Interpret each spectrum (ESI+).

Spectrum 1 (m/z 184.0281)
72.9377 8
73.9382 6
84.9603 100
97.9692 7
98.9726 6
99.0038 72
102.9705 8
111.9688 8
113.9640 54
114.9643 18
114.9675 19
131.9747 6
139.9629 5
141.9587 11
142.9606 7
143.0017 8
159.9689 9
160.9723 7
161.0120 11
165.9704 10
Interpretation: Reads as inorganic or metal-containing ion. tR 290 s.

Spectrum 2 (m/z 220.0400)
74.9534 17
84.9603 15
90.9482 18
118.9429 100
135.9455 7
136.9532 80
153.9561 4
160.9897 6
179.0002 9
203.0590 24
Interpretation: Reads as inorganic or metal-containing ion. tR 272 s.

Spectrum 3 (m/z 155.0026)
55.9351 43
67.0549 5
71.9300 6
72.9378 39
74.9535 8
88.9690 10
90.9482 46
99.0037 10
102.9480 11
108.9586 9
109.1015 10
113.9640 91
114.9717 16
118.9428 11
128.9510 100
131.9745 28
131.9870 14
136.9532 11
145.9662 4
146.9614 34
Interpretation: Reads as inorganic or metal-containing ion. tR 362 s.

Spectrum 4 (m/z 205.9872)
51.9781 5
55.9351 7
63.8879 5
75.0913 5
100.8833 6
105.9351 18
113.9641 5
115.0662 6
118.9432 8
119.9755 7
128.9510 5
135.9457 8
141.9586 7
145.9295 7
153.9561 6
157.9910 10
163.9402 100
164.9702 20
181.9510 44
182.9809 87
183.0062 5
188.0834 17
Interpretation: Reads as inorganic or metal-containing ion. tR 349 s.

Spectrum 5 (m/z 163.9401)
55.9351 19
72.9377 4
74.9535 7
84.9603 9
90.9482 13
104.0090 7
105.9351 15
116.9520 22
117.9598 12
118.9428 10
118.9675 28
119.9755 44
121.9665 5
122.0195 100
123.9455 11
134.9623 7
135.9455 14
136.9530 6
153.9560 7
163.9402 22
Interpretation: Reads as inorganic or metal-containing ion. tR 357 s.

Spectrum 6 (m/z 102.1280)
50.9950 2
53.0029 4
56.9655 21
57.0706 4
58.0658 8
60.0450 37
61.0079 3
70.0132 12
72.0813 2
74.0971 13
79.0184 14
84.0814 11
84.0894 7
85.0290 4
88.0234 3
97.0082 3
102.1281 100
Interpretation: Ion formula probably C6H16N+. The call may need more than this one scan. tR 361 s.

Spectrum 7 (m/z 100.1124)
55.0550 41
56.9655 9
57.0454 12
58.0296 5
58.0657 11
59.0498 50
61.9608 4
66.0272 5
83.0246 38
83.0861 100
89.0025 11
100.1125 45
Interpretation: C6H14N+; most likely C6H13N as [M+H]+. No structure assigned. tR 277 s.
Candidates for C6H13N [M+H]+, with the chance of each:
Cyclohexylamine, NC1CCCCC1, p=0.42
1,2-dimethylcyclobutan-1-amine, CC1CCC1(C)N, p=0.03
something else, p=0.55
Peak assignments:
100.1125 precursor
83.0861 C6H11+ (NH3 lost)
58.0657 C3H8N+ (C3H6 lost)
55.0550 C4H7+ (C2H7N lost)

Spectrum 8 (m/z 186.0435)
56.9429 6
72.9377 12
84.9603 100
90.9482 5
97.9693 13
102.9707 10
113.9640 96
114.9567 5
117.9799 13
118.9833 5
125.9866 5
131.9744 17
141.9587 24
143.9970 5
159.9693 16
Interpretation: Reads as inorganic or metal-containing ion. tR 362 s.

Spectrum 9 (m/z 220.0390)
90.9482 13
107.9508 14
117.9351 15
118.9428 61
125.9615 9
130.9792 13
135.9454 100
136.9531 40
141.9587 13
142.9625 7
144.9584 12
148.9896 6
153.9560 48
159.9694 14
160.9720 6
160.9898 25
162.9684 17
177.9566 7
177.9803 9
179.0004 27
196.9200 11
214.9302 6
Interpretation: Reads as inorganic or metal-containing ion. tR 362 s.

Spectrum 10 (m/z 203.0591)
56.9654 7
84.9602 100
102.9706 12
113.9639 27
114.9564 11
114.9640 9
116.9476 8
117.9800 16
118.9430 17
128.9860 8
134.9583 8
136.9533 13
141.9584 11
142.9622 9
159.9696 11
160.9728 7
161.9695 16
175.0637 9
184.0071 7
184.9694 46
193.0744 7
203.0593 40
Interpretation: Reads as inorganic or metal-containing ion. tR 324 s.

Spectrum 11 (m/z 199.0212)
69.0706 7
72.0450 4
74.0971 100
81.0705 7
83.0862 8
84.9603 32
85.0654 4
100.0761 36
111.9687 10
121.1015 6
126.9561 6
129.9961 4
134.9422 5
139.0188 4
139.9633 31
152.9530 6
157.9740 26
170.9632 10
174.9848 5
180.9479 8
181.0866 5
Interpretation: Ion formula probably C6H8NaO6+. Some main peaks are unassigned, so the spectrum may be mixed. tR 277 s.

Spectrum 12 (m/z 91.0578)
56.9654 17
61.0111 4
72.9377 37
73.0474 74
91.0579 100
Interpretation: Reads as siloxane background ion. tR 339 s.

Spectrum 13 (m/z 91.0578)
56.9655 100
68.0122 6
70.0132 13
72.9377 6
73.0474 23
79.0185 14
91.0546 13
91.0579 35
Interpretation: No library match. No formula scored well. Neutral losses: H2O to 73.0474. tR 364 s.

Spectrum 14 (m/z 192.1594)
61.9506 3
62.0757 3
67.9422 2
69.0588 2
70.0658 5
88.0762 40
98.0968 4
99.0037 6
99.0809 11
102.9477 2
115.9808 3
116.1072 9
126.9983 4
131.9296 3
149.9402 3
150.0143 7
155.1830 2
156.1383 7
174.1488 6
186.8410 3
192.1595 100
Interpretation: C9H22NO3+; most likely C9H21NO3 as [M+H]+. No structure assigned. tR 264 s.
Candidates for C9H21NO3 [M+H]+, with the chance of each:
Triisopropanolamine, CC(O)CN(CC(C)O)CC(C)O, p=0.39
3-[3-(2-methoxyethoxy)propylamino]propan-1-ol, COCCOCCCNCCCO, p=0.04
something else, p=0.57
Peak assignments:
192.1595 precursor
174.1488 C9H20NO2+ (H2O lost)
156.1383 C9H18NO+ (2 H2O lost)
116.1072 C6H14NO+ (C3H8O2 lost)
99.0809 C6H11O+ (C3H11NO2 lost)
98.0968 C6H12N+ (C3H10O3 lost)
88.0762 C4H10NO+ (C5H12O2 lost)
70.0658 C4H8N+ (C5H14O3 lost)

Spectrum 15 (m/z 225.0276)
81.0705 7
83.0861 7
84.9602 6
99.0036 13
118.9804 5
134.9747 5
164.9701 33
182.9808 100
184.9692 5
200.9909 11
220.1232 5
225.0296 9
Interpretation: Reads as inorganic or metal-containing ion. tR 277 s.

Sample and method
MS platform: Q Exactive
This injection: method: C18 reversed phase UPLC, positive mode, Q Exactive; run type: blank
Study: Massive Cotton pos gutcontent faeces
